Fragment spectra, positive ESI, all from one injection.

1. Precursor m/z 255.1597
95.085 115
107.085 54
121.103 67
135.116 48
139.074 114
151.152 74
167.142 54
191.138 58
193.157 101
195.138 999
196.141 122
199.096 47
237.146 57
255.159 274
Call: C14H23O4+; most likely C14H22O4 as [M+H]+. No structure assigned. This scan alone may not settle the call. Retention 3.5 min.
Peak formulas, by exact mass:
- m/z 255.159 precursor
- m/z 199.096 C10H15O4+
- m/z 195.138 C12H19O2+
- m/z 193.157 C13H21O+
- m/z 167.142 C11H19O+
- m/z 135.116 C10H15+
- m/z 107.085 C8H11+
- m/z 95.085 C7H11+

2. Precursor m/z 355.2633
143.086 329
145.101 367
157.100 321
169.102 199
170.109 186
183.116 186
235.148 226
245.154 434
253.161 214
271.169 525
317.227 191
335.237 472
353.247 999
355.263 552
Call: Composition C24H35O2+; not identified further. Retention 3.3 min.

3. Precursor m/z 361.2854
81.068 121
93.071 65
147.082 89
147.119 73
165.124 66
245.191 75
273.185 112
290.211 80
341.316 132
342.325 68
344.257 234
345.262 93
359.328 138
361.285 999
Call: Tentative composition C22H37N2O2+. Retention 3.5 min.

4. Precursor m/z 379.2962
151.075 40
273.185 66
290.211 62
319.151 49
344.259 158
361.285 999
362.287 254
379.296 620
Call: Tentative composition C22H39N2O3+. This scan alone may not settle the call. Retention 3.5 min.

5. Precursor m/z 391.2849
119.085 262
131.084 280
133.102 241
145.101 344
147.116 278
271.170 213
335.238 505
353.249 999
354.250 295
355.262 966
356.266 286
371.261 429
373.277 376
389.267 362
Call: Composition C24H39O4+; not identified further. This scan alone may not settle the call. Retention 3.3 min.

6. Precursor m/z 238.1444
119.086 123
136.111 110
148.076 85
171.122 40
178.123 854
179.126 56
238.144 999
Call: C13H20NO3+; most likely C13H19NO3 as [M+H]+. No structure assigned. This scan alone may not settle the call. Retention 3.5 min.
Peak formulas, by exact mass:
- m/z 238.144 precursor
- m/z 178.123 C11H16NO+
- m/z 148.076 C9H10NO+
- m/z 119.086 C9H11+

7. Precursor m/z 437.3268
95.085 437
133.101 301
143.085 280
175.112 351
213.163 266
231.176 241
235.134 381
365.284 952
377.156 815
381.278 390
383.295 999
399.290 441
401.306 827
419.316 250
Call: C26H45O5+; most likely C26H44O5 as [M+H]+. No structure assigned. Retention 3.3 min.

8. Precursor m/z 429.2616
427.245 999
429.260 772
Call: Composition C24H38NaO5+; not identified further. This ion alone may not settle the call. Retention 3.4 min.

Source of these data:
Organism or sample type: Homo sapiens
Mass spectrometer: maXis
Material: feces (swab extract)
Extract: 90% ethanol
Method: RP C18 LC-MS/MS positive, maXis qTOF
Dataset: AMG 500 antibiotics 09222016
